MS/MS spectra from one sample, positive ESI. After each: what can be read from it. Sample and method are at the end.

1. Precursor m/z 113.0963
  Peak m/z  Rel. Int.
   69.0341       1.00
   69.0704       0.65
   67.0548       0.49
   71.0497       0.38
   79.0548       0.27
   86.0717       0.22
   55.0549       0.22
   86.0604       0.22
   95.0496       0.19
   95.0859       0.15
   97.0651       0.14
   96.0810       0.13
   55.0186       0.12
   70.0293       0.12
Ion C7H13O+, likely [M+H]+ of C7H12O; structure open. Observed at 12 s.
Peak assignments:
  97.0651: C6H9O+
  95.0859: C7H11+
  79.0548: C6H7+
  71.0497: C4H7O+
  69.0704: C5H9+
  69.0341: C4H5O+
  67.0548: C5H7+
  55.0549: C4H7+
  55.0186: C3H3O+

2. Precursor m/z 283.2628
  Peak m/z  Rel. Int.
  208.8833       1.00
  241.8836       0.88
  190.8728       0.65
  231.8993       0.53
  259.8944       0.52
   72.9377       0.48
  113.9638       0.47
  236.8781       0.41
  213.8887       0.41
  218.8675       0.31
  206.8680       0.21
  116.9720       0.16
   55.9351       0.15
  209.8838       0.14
Likely inorganic or metal-containing ion. Observed at 13 s.

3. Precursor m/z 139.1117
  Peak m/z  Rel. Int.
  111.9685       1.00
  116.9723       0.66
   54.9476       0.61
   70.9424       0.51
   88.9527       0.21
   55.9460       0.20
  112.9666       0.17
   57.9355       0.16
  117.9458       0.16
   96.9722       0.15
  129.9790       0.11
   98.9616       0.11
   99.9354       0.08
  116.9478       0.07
Likely inorganic or metal-containing ion. Observed at 13 s.

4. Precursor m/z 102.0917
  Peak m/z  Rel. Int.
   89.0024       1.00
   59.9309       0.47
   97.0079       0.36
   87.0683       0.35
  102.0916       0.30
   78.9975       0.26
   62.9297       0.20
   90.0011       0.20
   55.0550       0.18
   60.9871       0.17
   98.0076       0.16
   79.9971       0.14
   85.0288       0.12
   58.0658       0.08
Ion formula probably C5H12NO+. Some main peaks are unassigned, so the spectrum may be mixed. Observed at 13 s.

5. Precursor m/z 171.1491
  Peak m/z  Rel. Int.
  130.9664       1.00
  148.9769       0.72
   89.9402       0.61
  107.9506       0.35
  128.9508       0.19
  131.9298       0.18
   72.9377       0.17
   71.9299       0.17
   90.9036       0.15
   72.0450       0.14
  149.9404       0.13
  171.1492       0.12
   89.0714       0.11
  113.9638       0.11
Ion formula probably C9H19N2O+. This scan alone may not settle the call. Some main peaks are unassigned, so the spectrum may be mixed. Observed at 13 s.

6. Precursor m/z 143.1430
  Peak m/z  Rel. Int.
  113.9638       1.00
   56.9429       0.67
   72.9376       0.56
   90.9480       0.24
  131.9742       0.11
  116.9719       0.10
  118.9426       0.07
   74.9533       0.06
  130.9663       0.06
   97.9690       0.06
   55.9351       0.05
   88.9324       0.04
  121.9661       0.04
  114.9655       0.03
Likely inorganic or metal-containing ion. Observed at 13 s.

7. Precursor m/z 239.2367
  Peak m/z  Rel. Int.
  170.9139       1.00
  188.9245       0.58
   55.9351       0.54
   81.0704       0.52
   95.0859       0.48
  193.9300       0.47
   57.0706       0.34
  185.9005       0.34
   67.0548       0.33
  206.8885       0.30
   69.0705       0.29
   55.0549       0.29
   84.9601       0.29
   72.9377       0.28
Ion formula probably C16H31O+. Some main peaks are unassigned, so the spectrum may be mixed. Observed at 14 s.

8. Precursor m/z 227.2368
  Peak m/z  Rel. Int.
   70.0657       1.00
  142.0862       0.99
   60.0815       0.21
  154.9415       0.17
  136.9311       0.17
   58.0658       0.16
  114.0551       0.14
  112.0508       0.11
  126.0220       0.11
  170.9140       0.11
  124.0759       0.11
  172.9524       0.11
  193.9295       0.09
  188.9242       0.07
Not annotated. Observed at 14 s.

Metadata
Source: Mus musculus
Instrument: Q Exactive
Material: heart slices
Method: C8 column, positive mode, Q Exactive
Extract: dichloromethane-methanol (3:1)
Data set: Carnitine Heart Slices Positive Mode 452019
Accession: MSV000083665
